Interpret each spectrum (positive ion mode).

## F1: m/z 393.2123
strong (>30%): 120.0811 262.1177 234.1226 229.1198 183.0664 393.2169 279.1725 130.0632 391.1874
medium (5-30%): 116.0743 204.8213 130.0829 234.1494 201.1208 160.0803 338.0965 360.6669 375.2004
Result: By mass alone: 120.0811 C8H10N+. Often a marker: 120.0811 (phenylalanine immonium); isomers are possible. Formula: undetermined. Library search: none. RT 2.8 min.

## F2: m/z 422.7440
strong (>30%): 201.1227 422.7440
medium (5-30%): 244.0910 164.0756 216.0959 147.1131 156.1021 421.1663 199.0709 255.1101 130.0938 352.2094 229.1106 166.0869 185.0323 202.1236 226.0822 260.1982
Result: By mass alone: 166.0869 C9H12NO2+, 156.1021 C8H14NO2+, 147.1131 C6H15N2O2+. Formula: undetermined. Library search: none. RT 2.9 min.

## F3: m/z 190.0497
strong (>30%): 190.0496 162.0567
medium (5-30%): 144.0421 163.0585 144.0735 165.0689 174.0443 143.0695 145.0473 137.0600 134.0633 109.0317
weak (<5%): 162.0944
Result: Tentative composition C10H8NO3+. RT 3.0 min.

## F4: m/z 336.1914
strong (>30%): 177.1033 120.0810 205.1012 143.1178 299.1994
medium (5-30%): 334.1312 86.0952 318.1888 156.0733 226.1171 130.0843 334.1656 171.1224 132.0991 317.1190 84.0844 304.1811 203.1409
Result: C17H26N3O4+; most likely C17H25N3O4 as [M+H]+. No structure assigned. RT 2.9 min.

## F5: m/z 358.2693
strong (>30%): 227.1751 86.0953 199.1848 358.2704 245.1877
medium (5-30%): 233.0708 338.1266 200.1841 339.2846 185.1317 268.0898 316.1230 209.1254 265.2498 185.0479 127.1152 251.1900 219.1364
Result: Ion formula C18H36N3O4+; adduct and structure open. A better scan would help confirm this. RT 3.1 min.

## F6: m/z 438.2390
strong (>30%): 438.2375 [precursor]
medium (5-30%): 147.0438 [C9H7O2+] 292.2003 204.1025 [C12H14NO2+] 275.1744 [C16H23N2O2+ (loss of C9H9NO2)] 323.0907
weak (<5%): 119.0490 [C8H7O+] 84.0783 221.1276 [C12H17N2O2+] 149.0561 [C4H9N2O4+] 201.0598 256.0614 [C14H10NO4+ (loss of C11H22N2)] 419.2323 436.1946 213.1231 [C10H17N2O3+] 274.1937 [C18H26O2+•] 203.1176 [C12H15N2O+] 205.1039
Result: [M+H]+ of C25H31N3O4; probably Dicoumaroyl Spermidine, O=C(C=Cc1ccc(O)cc1)NCCCCNCCCNC(=O)C=Cc1ccc(O)cc1 or a near isomer. RT 2.8 min.
Possible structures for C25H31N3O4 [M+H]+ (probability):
Dicoumaroyl Spermidine, O=C(C=Cc1ccc(O)cc1)NCCCCNCCCNC(=O)C=Cc1ccc(O)cc1: 0.50
O=C1CC(c2ccc(O)cc2)NCCCN(C(=O)C=Cc2ccc(O)cc2)CCCCN1: 0.18
not listed: 0.32

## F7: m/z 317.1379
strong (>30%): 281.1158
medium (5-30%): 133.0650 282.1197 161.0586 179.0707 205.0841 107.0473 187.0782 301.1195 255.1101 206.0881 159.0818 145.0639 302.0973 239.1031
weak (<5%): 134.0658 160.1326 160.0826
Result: Tentative composition C18H21O5+. A better scan would help confirm this. RT 3.2 min.

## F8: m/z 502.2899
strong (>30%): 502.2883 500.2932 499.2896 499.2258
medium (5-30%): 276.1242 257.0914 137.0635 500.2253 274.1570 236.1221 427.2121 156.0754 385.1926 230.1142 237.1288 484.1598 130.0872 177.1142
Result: Tentative composition C27H40N3O6+. A better scan would help confirm this. RT 2.8 min.

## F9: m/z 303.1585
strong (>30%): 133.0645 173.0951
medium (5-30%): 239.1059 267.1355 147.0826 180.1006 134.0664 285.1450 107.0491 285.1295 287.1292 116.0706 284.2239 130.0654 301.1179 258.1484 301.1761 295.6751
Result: [M+H]+ of C18H22O4; best candidate, uncertain: Enterodiol, OCC(Cc1cccc(O)c1)C(CO)Cc1cccc(O)c1. RT 3.1 min.

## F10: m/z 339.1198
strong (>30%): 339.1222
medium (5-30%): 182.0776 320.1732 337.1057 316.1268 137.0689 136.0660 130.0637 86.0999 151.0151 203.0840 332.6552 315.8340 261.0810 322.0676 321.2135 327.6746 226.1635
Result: Tentative composition C18H20NaO5+. RT 3.2 min.

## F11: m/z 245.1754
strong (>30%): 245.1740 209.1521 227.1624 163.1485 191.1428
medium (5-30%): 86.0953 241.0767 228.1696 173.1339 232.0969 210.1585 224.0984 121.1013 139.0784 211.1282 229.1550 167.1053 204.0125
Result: Formula: undetermined. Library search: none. RT 3.0 min.

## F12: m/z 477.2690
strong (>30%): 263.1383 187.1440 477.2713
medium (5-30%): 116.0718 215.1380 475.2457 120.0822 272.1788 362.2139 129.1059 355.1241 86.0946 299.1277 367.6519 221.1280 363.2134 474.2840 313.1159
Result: Tentative composition C24H37N4O6+. A better scan would help confirm this. RT 3.1 min.

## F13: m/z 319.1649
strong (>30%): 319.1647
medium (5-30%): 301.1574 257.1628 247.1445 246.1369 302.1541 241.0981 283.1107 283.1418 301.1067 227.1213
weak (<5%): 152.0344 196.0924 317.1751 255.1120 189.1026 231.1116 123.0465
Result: Tentative composition C17H23N2O4+. A better scan would help confirm this. RT 3.0 min.

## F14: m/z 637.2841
strong (>30%): 637.2876 [precursor] 452.2179 [C25H30N3O5+ (loss of C8H11NO4)] 619.2720
medium (5-30%): 311.1368 [C15H21NO6+•] 634.2745 307.1679 [C19H21N3O+•] 488.2447 [C30H34NO5+ (loss of C3H7N3O4)] 166.0820 [C4H12N3O4+] 357.1438 [C19H21N2O5+] 478.1933 [C23H30N2O9+•] 634.2363 339.1407 [C12H23N2O9+] 454.2211 167.0949 [C9H13NO2+•] 337.1200 [C22H15N3O+•] 136.0757 [C8H10NO+] 245.1296 313.1128
Result: C33H41N4O9+; most likely C33H40N4O9 as [M+H]+. No structure assigned. A better scan would help confirm this. RT 3.1 min.

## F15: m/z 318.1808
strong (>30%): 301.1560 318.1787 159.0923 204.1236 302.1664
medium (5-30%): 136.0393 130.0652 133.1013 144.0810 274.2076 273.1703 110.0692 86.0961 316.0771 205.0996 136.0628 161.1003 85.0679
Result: C17H24N3O3+; most likely C17H23N3O3 as [M+H]+. No structure assigned. RT 2.9 min.

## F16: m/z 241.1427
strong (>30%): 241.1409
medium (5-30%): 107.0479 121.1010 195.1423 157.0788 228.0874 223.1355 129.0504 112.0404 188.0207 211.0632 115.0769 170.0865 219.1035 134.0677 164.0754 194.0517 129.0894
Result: By mass alone: 121.1010 C9H13+. Formula: undetermined. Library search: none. RT 3.0 min.

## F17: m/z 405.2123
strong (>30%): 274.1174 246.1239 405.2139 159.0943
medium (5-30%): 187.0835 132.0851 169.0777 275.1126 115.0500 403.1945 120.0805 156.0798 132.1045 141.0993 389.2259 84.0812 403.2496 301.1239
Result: Tentative composition C20H29N4O5+. RT 2.9 min.

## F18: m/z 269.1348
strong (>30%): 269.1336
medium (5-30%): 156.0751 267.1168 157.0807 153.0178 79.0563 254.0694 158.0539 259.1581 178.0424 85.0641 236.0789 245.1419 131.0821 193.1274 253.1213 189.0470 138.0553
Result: By mass alone: 131.0821 C5H11N2O2+. Formula: undetermined. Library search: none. RT 3.3 min.

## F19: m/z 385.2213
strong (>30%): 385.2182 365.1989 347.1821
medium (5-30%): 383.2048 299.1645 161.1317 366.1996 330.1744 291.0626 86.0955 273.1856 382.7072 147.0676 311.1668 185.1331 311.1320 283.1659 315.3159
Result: Formula: undetermined. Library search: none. RT 3.0 min.

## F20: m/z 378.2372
strong (>30%): 376.2272 213.1595 [C11H21N2O2+ (loss of C9H11NO2)] 378.2396 [precursor] 120.0813 [C8H10N+] 185.1638 217.1340 [C13H17N2O+ (loss of C7H15NO3)] 166.0849 247.1488 [C19H19+ (loss of CH13N3O4)] 279.1734 [C18H21N3+•] 86.0968 [C5H12N+] 261.1619
medium (5-30%): 291.1918 219.1457 376.1821 332.1583 314.0566 235.1075 [C12H15N2O3+ (loss of C8H17NO)] 263.1400 [C14H19N2O3+ (loss of C6H13NO)]
Result: C20H32N3O4+; most likely C20H31N3O4 as [M+H]+. No structure assigned. A better scan would help confirm this. RT 3.1 min.

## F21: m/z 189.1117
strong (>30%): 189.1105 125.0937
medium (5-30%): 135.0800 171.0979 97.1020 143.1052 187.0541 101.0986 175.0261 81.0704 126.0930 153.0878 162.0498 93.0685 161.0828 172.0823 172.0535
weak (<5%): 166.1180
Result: Losses from the precursor: 3 H2O to 135.0800. By mass alone: 81.0704 C6H9+. Formula: undetermined. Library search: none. RT 3.2 min.

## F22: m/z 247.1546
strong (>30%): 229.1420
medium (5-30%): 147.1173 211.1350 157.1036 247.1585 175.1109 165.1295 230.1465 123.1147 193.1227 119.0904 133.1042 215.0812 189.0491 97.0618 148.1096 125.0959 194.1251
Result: Tentative composition C12H23O5+. A better scan would help confirm this. RT 3.3 min.

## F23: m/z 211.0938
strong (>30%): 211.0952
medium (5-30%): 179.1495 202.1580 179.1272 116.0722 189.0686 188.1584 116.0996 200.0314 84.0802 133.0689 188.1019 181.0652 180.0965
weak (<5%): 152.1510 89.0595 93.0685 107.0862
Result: By mass alone: 89.0595 C4H9O2+. Often a marker: 89.0595 (polyethylene glycol unit); isomers are possible. Formula: undetermined. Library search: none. RT 3.2 min.

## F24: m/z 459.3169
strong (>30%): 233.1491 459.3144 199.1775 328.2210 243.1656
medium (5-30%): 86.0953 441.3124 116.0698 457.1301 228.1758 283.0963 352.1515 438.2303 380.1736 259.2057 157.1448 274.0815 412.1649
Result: By mass alone: 157.1448 C7H17N4+. Formula: undetermined. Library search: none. RT 3.2 min.

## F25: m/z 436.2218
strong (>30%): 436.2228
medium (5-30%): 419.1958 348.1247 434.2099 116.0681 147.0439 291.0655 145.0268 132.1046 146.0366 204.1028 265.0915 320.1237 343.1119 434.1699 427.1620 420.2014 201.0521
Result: Tentative composition C25H30N3O4+. RT 2.9 min.

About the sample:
Sample origin: Mus musculus
Mass spectrometer: maXis
Preparation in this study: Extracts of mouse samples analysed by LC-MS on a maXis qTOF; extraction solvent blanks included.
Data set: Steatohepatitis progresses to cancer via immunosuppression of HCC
Tags: HCC, NAFLD, NASH
